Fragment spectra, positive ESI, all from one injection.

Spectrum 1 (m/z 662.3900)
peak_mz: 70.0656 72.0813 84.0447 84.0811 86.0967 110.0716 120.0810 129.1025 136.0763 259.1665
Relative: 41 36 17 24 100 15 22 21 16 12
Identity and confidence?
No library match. No formula scored well. Fragments with one fitting formula: 136.0763 C8H10NO+, 129.1025 C6H13N2O+, 120.0810 C8H10N+, 110.0716 C5H8N3+, 86.0967 C5H12N+, 84.0811 C5H10N+, 84.0447 C4H6NO+, 72.0813 C4H10N+, 70.0656 C4H8N+. RT 4.1 min.

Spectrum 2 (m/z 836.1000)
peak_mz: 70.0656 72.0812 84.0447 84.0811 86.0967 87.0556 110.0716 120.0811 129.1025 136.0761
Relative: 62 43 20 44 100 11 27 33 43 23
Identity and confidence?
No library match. No formula scored well. Fragments with one fitting formula: 136.0761 C8H10NO+, 129.1025 C6H13N2O+, 120.0811 C8H10N+, 110.0716 C5H8N3+, 87.0556 C3H7N2O+, 86.0967 C5H12N+, 84.0811 C5H10N+, 84.0447 C4H6NO+, 72.0812 C4H10N+, 70.0656 C4H8N+. RT 4.1 min.

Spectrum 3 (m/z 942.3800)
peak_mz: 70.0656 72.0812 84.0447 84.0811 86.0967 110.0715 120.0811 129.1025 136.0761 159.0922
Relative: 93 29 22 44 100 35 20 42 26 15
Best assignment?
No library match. No formula scored well. Fragments with one fitting formula: 159.0922 C10H11N2+, 136.0761 C8H10NO+, 129.1025 C6H13N2O+, 120.0811 C8H10N+, 110.0715 C5H8N3+, 86.0967 C5H12N+, 84.0811 C5H10N+, 84.0447 C4H6NO+, 72.0812 C4H10N+, 70.0656 C4H8N+. RT 4.5 min.

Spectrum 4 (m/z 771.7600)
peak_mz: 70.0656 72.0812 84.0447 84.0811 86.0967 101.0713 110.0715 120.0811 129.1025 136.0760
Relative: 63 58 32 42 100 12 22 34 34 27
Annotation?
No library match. No formula scored well. Fragments with one fitting formula: 136.0760 C8H10NO+, 129.1025 C6H13N2O+, 120.0811 C8H10N+, 110.0715 C5H8N3+, 101.0713 C4H9N2O+, 86.0967 C5H12N+, 84.0811 C5H10N+, 84.0447 C4H6NO+, 72.0812 C4H10N+, 70.0656 C4H8N+. RT 4.7 min.

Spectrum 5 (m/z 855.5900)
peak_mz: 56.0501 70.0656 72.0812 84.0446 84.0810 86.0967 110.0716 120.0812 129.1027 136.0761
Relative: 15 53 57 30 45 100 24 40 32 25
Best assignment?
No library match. No formula scored well. Fragments with one fitting formula: 136.0761 C8H10NO+, 129.1027 C6H13N2O+, 120.0812 C8H10N+, 110.0716 C5H8N3+, 86.0967 C5H12N+, 84.0810 C5H10N+, 84.0446 C4H6NO+, 72.0812 C4H10N+, 70.0656 C4H8N+, 56.0501 C3H6N+. RT 5.0 min.

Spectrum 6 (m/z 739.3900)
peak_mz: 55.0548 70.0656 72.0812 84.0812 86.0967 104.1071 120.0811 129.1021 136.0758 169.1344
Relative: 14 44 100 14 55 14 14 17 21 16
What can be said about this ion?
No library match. No formula scored well. Fragments with one fitting formula: 169.1344 C9H17N2O+, 136.0758 C8H10NO+, 120.0811 C8H10N+, 104.1071 C5H14NO+, 86.0967 C5H12N+, 84.0812 C5H10N+, 72.0812 C4H10N+, 70.0656 C4H8N+, 55.0548 C4H7+. RT 6.0 min.

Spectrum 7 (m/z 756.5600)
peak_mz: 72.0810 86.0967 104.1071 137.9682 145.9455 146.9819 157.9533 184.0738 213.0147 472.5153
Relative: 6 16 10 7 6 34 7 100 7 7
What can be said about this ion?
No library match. No formula scored well. Fragments with one fitting formula: 104.1071 C5H14NO+, 86.0967 C5H12N+, 72.0810 C4H10N+. RT 7.0 min.

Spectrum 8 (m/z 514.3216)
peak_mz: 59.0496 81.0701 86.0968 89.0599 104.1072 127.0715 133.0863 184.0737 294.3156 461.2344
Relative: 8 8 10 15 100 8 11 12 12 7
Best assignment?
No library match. Ranked ion formulas (unconfirmed): C23H48NO11+ (score 0.32, explains 82%). Fragments with one fitting formula: 133.0863 C6H13O3+, 104.1072 C5H14NO+, 89.0599 C4H9O2+, 86.0968 C5H12N+, 81.0701 C6H9+, 59.0496 C3H7O+. RT 7.0 min.

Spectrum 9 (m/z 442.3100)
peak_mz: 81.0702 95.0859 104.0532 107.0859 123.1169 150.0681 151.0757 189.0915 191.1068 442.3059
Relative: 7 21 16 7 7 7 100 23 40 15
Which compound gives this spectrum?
Tentative composition C23H44N3O3S+. This ion alone may not settle the call. RT 7.6 min.
Assigned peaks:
- 81.0702 C6H9+
- 95.0859 C7H11+
- 104.0532 C4H10NS+
- 107.0859 C8H11+
- 123.1169 C9H15+
- 151.0757 C9H11O2+
- 189.0915 C12H13O2+
- 191.1068 C12H15O2+
- 442.3059 C23H44N3O3S+ (precursor)

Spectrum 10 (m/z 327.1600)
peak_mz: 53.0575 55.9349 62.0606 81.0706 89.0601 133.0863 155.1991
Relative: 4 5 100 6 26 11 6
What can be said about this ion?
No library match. No formula scored well. Fragments with one fitting formula: 133.0863 C6H13O3+, 89.0601 C4H9O2+, 81.0706 C6H9+, 62.0606 C2H8NO+. RT 7.7 min.

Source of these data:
Organism: Mus musculus
Acquired on: Q Exactive
Extract: methanol-water (1:1)
Material: colon
Method: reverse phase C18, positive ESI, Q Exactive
Data set: ABX 3D Mouse Plates 1-16
